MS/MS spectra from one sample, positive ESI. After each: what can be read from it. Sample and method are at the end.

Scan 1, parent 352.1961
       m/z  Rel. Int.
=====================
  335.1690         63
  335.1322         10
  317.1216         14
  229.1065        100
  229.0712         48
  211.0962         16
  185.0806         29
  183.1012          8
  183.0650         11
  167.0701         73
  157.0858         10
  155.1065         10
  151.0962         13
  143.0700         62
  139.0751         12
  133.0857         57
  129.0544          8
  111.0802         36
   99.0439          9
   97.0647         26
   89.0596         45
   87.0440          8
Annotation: Neutral losses: NH3 to 335.1690. Formula candidates: C15H30NO8+, score 0.58. The first would be C15H26O8 as [M+NH4]+. If C15H30NO8+: fragment formulas: 335.1690 C15H27O8+, 185.0806 C9H13O4+, 183.1012 C10H15O3+, 183.0650 C9H11O4+, 167.0701 C9H11O3+, 157.0858 C8H13O3+, 155.1065 C9H15O2+, 151.0962 C6H15O4+, 143.0700 C7H11O3+, 139.0751 C8H11O2+, 133.0857 C6H13O3+, 129.0544 C6H9O3+, 111.0802 C7H11O+, 99.0439 C5H7O2+, 97.0647 C6H9O+, 89.0596 C4H9O2+, 87.0440 C4H7O2+. tR 1.9 min.

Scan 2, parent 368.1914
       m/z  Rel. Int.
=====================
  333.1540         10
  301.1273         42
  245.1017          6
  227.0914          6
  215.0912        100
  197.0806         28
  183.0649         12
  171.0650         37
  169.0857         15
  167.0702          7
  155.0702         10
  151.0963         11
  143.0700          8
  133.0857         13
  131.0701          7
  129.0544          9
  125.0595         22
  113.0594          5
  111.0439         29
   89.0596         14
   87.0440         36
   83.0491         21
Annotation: C15H30NO9+; most likely C15H26O9 as [M+NH4]+. No structure assigned. This scan alone may not settle the call. tR 2.0 min.
Peak assignments: m/z 333.1540 C15H25O8+ loss of H2O + NH3 | m/z 301.1273 C14H21O7+ loss of CH9NO2 | m/z 197.0806 C10H13O4+ loss of C5H17NO5 | m/z 183.0649 C9H11O4+ loss of C6H19NO5 | m/z 171.0650 C8H11O4+ loss of C7H19NO5 | m/z 169.0857 C9H13O3+ loss of C6H17NO6 | m/z 167.0702 C9H11O3+ | m/z 155.0702 C8H11O3+ | m/z 151.0963 C6H15O4+ | m/z 143.0700 C7H11O3+ | m/z 133.0857 C6H13O3+ | m/z 131.0701 C6H11O3+ | m/z 129.0544 C6H9O3+ | m/z 125.0595 C7H9O2+ | m/z 113.0594 C6H9O2+ | m/z 111.0439 C6H7O2+ | m/z 89.0596 C4H9O2+ | m/z 87.0440 C4H7O2+ | m/z 83.0491 C5H7O+

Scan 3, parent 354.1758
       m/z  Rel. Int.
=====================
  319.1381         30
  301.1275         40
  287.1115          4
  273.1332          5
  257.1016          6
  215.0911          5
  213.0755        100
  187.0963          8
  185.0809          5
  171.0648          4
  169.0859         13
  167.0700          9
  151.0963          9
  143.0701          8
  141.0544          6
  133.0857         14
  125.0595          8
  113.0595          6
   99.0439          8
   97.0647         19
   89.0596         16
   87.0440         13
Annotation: Neutral losses: H2O + NH3 to 319.1381. Low-mass fragments fit 151.0963 C6H15O4+, 143.0701 C7H11O3+, 141.0544 C7H9O3+, 133.0857 C6H13O3+, 125.0595 C7H9O2+, 113.0595 C6H9O2+, 99.0439 C5H7O2+, 97.0647 C6H9O+, 89.0596 C4H9O2+, 87.0440 C4H7O2+. Commonly read as 89.0596 (polyethylene glycol unit), though other structures fit. tR 2.0 min.

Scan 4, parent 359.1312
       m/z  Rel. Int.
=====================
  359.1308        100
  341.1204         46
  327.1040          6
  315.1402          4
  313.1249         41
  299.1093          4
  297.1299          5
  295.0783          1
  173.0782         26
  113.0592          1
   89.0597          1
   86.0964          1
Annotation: Neutral losses: H2O to 341.1204, CH2O2 to 313.1249. Formula candidates: C14H24NaO9+, score 0.67. The first would be C14H24O9 as [M+Na]+. If C14H24NaO9+: peaks explained: 341.1204 C14H22NaO8+, 327.1040 C13H20NaO8+, 315.1402 C13H24NaO7+, 313.1249 C13H22NaO7+, 299.1093 C12H20NaO7+, 297.1299 C13H22NaO6+, 173.0782 C6H14NaO4+. tR 2.0 min.

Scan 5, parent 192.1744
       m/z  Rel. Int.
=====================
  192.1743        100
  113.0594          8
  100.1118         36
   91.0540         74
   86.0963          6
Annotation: [M]+ of C13H22N; a weak lead is Benzyl-triethylammonium, CC[N+](CC)(CC)Cc1ccccc1 or something close to it. Likely class: Benzene and substituted derivatives. tR 2.0 min.
Peak assignments: m/z 192.1743 C13H22N+ precursor | m/z 100.1118 C6H14N+ loss of C7H8 | m/z 91.0540 C7H7+ loss of C6H15N | m/z 86.0963 C5H12N+ loss of C8H10
Chance of each structure for C13H22N [M]+: Benzyl-triethylammonium, CC[N+](CC)(CC)Cc1ccccc1 0.47 | not listed 0.53

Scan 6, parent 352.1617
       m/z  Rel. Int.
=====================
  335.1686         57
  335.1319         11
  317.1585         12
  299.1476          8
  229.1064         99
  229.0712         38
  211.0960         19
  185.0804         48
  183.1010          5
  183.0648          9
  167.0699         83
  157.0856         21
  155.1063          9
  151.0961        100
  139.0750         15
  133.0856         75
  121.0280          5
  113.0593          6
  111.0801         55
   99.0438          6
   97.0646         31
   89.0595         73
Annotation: Low-mass fragments fit 157.0856 C8H13O3+, 155.1063 C9H15O2+, 133.0856 C6H13O3+, 113.0593 C6H9O2+, 111.0801 C7H11O+, 99.0438 C5H7O2+, 97.0646 C6H9O+, 89.0595 C4H9O2+. Commonly read as 133.0856 (polyethylene glycol unit), 89.0595 (polyethylene glycol unit), though other structures fit. Formula candidates: C13H27N3O6P+, score 0.34. tR 2.0 min.

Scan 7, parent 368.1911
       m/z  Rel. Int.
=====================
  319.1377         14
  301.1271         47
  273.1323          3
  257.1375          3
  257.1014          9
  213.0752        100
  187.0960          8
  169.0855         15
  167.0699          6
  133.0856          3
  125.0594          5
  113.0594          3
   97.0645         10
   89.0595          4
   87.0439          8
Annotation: The ion is C15H30NO9+. This scan alone may not settle the call. Much of the strong signal is not assigned to this ion. tR 2.1 min.

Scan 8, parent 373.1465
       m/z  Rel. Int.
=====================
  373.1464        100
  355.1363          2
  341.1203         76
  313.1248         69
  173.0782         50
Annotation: C15H26NaO9+; most likely C15H26O9 as [M+Na]+. No structure assigned. tR 2.1 min.
Peak assignments: m/z 373.1464 C15H26NaO9+ precursor | m/z 341.1203 C14H22NaO8+ loss of CH4O | m/z 313.1248 C13H22NaO7+ loss of C2H4O2 | m/z 173.0782 C6H14NaO4+

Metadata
Source: Homo sapiens
MS platform: Q Exactive
Extract: methanol-water (1:1)
Clinical group: no disease reported
Material: tooth powder
Method: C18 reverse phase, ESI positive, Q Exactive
Project: phase2 1000 teeth
Tags: Teeth, Stains
